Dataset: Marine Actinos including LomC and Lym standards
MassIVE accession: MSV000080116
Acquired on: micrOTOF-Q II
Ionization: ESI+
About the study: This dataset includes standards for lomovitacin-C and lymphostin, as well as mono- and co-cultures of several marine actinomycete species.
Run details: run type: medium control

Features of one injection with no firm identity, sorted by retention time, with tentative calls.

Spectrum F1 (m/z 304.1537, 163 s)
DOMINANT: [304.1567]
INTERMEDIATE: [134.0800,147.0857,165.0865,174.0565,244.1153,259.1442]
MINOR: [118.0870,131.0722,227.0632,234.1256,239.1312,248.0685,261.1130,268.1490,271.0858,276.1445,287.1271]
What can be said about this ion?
Ranked ion formulas (unconfirmed): C12H22N3O6+ 0.28. Neutral losses: NH3 to 287.1271. Fragments with one fitting formula: 134.0800 C5H12NO3+, 118.0870 C5H12NO2+.

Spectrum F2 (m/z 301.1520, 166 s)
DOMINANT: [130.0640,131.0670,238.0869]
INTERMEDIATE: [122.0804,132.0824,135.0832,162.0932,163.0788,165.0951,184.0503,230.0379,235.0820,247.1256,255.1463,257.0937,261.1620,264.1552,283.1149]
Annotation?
Neutral losses: CH2O2 to 255.1463. Fragments with one fitting formula: 122.0804 C4H12NO3+.

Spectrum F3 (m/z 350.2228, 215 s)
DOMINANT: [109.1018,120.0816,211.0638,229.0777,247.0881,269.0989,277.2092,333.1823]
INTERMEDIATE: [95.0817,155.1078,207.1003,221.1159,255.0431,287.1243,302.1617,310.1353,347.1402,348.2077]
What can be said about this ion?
No annotation.

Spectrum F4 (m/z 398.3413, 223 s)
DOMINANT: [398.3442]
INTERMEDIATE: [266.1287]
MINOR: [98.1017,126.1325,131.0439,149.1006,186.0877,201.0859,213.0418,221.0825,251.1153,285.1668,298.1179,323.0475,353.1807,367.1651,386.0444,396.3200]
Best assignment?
Ion formula probably C27H44NO+. This scan alone may not settle the call.

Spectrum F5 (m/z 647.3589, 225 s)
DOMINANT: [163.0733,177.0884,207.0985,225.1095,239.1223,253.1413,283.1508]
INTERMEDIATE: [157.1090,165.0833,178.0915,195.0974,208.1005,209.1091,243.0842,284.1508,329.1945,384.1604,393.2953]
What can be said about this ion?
Ion formula probably C24H47N12O9+.
Candidates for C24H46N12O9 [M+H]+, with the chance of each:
  COCN(COC)c1nc(NCOCNc2nc(N(COC)COC)nc(N(COC)COC)n2)nc(N(COC)COC)n1: 0.33
  not listed: 0.67
Fragment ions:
  m/z 157.1090 C6H13N4O+

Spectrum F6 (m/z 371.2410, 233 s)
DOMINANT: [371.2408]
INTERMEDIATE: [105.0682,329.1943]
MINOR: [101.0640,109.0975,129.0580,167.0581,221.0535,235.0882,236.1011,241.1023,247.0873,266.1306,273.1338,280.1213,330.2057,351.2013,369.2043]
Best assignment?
Neutral losses: C3H6 to 329.1943.

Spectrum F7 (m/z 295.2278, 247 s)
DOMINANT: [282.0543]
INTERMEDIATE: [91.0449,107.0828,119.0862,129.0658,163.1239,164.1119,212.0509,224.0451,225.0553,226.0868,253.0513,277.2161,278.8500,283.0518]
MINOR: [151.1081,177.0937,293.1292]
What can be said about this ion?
Ion formula probably C18H31O3+. Some main peaks are unassigned, so the spectrum may be mixed.

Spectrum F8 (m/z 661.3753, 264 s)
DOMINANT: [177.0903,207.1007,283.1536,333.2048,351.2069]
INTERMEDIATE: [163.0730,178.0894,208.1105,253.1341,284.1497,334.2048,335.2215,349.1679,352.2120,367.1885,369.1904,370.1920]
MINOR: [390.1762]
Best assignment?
Ranked ion formulas (unconfirmed): C33H58O11P+ 0.27.

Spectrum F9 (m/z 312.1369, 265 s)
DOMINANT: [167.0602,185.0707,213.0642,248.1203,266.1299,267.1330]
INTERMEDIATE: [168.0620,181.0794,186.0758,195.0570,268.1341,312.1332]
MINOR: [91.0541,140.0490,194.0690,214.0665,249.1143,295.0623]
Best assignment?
[M+H]+ of C17H17N3O3; best candidate, uncertain: CC(C)C(NC(=O)c1cc2c(cn1)[nH]c1ccccc12)C(=O)O.
Candidates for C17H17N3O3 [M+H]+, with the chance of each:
  CC(C)C(NC(=O)c1cc2c(cn1)[nH]c1ccccc12)C(=O)O: 0.57
  CC(C)C(NC(=O)c1nccc2c1[nH]c1ccccc12)C(=O)O (in silico): 0.05
  not listed: 0.38
Fragment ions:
  m/z 312.1332 C17H18N3O3+ precursor
  m/z 266.1299 C16H16N3O+ (loss of CH2O2)
  m/z 248.1203 C16H14N3+ (loss of CH2O2 + H2O)
  m/z 213.0642 C12H9N2O2+ (loss of C5H9NO)
  m/z 195.0570 C12H7N2O+
  m/z 185.0707 C11H9N2O+
  m/z 167.0602 C11H7N2+

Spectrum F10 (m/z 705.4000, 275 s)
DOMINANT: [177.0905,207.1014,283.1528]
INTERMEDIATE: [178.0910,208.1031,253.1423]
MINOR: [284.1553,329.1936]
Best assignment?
Ranked ion formulas (unconfirmed): C35H62O12P+ 0.11.

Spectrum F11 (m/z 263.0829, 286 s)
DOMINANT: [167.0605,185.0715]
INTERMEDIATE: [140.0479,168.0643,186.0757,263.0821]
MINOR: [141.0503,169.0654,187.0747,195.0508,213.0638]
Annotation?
[M+H]+ of C16H10N2O2; best candidate, uncertain: furan-2-yl(9H-pyrido[3,4-b]indol-1-yl)methanone, O=C(c1ccco1)c1nccc2c1[nH]c1ccccc12.
Candidates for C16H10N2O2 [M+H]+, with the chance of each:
  furan-2-yl(9H-pyrido[3,4-b]indol-1-yl)methanone, O=C(c1ccco1)c1nccc2c1[nH]c1ccccc12: 0.66
  furan-2-yl(pyrrolo[1,2-a]quinoxalin-4-yl)methanone, O=C(c1ccco1)c1nc2ccccc2n2cccc12: 0.03
  not listed: 0.31
Fragment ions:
  m/z 263.0821 C16H11N2O2+ precursor
  m/z 167.0605 C11H7N2+ (loss of C5H4O2)
  m/z 140.0479 C10H6N+

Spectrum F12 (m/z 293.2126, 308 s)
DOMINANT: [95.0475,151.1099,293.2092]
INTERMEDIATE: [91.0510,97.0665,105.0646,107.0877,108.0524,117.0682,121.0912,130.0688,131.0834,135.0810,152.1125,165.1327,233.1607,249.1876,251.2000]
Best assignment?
Ion formula probably C18H29O3+. Some main peaks are unassigned, so the spectrum may be mixed.

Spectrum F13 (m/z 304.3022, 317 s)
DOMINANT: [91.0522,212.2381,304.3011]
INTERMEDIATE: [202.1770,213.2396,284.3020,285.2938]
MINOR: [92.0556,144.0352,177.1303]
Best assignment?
The ion is C21H38N+. This scan alone may not settle the call.

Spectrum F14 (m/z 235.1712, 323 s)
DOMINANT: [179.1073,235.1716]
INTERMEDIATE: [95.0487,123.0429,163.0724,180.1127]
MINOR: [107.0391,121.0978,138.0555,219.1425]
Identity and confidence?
Likely 3,5-Ditert-butyl-4-hydroxybenzaldehyde, CC(C)(C)c1cc(C=O)cc(C(C)(C)C)c1O (C15H22O2, [M+H]+).
Candidates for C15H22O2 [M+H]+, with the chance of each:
  3,5-Ditert-butyl-4-hydroxybenzaldehyde, CC(C)(C)c1cc(C=O)cc(C(C)(C)C)c1O: 0.89
  3,5-Di-tert-butylsalicylaldehyde, CC(C)(C)c1cc(C=O)c(O)c(C(C)(C)C)c1: 0.05
  not listed: 0.06
Fragment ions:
  m/z 235.1716 C15H23O2+ precursor
  m/z 179.1073 C11H15O2+ (*c1cc(C=O)cc(C(C)(C)C)c1O)
  m/z 123.0429 C7H7O2+
  m/z 95.0487 C6H7O+

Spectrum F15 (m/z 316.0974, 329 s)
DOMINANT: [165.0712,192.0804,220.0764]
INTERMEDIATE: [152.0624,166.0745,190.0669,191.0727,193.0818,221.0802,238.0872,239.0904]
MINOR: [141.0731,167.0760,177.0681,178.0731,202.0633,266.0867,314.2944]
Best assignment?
Ranked ion formulas (unconfirmed): C12H18N3O5S+ 0.16.

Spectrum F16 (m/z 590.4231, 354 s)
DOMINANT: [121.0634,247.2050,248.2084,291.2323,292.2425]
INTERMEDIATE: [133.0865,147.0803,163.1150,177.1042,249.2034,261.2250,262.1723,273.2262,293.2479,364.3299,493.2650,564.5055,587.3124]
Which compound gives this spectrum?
Ranked ion formulas (unconfirmed): C30H60N3O6S+ 0.13.

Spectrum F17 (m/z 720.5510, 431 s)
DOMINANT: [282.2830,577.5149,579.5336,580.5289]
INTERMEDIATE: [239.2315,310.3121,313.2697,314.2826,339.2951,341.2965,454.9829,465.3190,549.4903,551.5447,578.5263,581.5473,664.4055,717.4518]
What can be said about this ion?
Likely formula C39H78NO8P ([M+H]+, ion C39H79NO8P+).
Fragment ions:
  m/z 579.5336 C37H71O4+
  m/z 578.5263 C33H73NO4P+
  m/z 551.5447 C36H71O3+
  m/z 549.4903 C35H65O4+
  m/z 314.2826 C22H36N+
  m/z 310.3121 C20H40NO+

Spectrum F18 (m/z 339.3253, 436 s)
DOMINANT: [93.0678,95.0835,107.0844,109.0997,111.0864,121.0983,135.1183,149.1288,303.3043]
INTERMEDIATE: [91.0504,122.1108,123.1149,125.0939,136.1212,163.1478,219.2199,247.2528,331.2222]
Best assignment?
Ion formula probably C22H43O2+. Some main peaks are unassigned, so the spectrum may be mixed.

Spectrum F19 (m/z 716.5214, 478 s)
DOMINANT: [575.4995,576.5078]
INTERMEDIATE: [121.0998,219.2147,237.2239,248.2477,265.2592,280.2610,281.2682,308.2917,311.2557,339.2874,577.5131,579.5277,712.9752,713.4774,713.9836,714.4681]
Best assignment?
Probably PE 34:2, C39H74NO8P, as [M+H]+.
Fragment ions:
  m/z 576.5078 C33H71NO4P+
  m/z 339.2874 C21H39O3+
  m/z 311.2557 C19H35O3+
  m/z 308.2917 C20H38NO+
  m/z 280.2610 C18H34NO+
  m/z 237.2239 C16H29O+
  m/z 121.0998 C9H13+

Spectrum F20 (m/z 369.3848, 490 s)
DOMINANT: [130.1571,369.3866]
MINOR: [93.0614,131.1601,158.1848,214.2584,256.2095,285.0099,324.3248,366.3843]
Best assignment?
Ion formula probably C23H49N2O+. This scan alone may not settle the call.

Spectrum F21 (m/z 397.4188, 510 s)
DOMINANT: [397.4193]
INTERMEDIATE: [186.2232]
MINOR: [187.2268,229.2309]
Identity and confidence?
Tentatively 1,3-didodecylurea, CCCCCCCCCCCCNC(=O)NCCCCCCCCCCCC or a related isomer (C25H52N2O, [M+H]+). Likely class: Organic carbonic acids and derivatives.
Candidates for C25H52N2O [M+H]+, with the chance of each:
  1,3-didodecylurea, CCCCCCCCCCCCNC(=O)NCCCCCCCCCCCC: 0.67
  not listed: 0.33
Fragment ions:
  m/z 397.4193 C25H53N2O+ precursor
  m/z 186.2232 C12H28N+

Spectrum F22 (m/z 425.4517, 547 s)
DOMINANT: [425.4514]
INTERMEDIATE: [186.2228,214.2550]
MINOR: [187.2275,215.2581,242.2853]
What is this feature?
Likely 1-dodecyl-3-tetradecylurea, CCCCCCCCCCCCCCNC(=O)NCCCCCCCCCCCC or a close isomer (C27H56N2O, [M+H]+). Likely class: Organic carbonic acids and derivatives.
Candidates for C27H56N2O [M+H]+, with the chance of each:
  1-dodecyl-3-tetradecylurea, CCCCCCCCCCCCCCNC(=O)NCCCCCCCCCCCC: 0.75
  not listed: 0.25
Fragment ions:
  m/z 425.4514 C27H57N2O+ precursor
  m/z 242.2853 C16H36N+
  m/z 214.2550 C14H32N+
  m/z 186.2228 C12H28N+

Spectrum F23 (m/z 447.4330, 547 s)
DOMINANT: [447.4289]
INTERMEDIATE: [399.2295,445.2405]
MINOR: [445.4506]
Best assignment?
The ion is C27H56N2NaO+. This ion alone may not settle the call.

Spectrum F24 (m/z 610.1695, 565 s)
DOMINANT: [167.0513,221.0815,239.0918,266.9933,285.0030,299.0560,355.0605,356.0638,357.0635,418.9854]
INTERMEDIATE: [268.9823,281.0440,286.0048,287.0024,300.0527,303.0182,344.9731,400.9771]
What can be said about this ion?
Reads as siloxane background ion. This scan alone may not settle the call.
